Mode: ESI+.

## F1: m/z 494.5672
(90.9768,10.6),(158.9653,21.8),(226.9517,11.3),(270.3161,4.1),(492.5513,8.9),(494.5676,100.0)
Reads as inorganic or metal-containing ion. A better scan would help confirm this. Confidence 0.78. Eluted at 681 s.

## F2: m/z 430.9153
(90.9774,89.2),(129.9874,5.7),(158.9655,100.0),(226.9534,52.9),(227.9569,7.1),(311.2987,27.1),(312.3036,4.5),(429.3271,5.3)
Likely salt cluster ion: C6H6O12Na7+. Confidence 0.84. Eluted at 681 s.

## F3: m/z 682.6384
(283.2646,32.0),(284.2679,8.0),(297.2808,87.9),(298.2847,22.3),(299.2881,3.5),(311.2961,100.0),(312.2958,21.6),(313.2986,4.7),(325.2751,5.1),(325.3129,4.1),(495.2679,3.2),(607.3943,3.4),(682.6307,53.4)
Formula candidates: C42H84NO5+, score 0.41. Eluted at 685 s.

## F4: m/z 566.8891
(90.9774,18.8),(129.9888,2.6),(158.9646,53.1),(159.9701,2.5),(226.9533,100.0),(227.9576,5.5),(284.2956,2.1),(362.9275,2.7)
Reads as inorganic or metal-containing ion. Confidence 0.80. Eluted at 689 s.

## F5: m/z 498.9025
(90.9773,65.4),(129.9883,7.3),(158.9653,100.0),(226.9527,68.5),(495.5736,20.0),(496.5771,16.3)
Likely salt cluster ion: C7H3O10F6Na6+. Confidence 0.96. Eluted at 689 s.

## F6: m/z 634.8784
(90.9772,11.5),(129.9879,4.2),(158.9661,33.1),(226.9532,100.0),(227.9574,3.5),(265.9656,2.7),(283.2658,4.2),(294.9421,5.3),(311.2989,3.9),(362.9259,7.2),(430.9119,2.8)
Reads as inorganic or metal-containing ion. Confidence 0.80. Eluted at 693 s.

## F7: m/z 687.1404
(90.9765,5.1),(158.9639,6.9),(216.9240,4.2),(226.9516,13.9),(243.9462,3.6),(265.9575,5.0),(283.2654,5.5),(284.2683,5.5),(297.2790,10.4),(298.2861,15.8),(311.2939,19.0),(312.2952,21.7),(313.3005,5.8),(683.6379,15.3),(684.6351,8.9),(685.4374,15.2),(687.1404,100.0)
Reads as inorganic or metal-containing ion. A better scan would help confirm this. Confidence 0.78. Eluted at 698 s.

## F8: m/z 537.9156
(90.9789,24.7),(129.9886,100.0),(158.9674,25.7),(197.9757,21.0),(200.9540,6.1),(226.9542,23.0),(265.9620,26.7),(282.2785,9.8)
Reads as inorganic or metal-containing ion. Confidence 0.80. Eluted at 703 s.

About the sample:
Source: Mus musculus
MS platform: impact
Preparation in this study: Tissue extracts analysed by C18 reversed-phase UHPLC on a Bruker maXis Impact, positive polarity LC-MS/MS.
Sample: method: C18 RP-UHPLC positive maXis Impact; material: cervix; treatment: Trichomonas colonization
Repository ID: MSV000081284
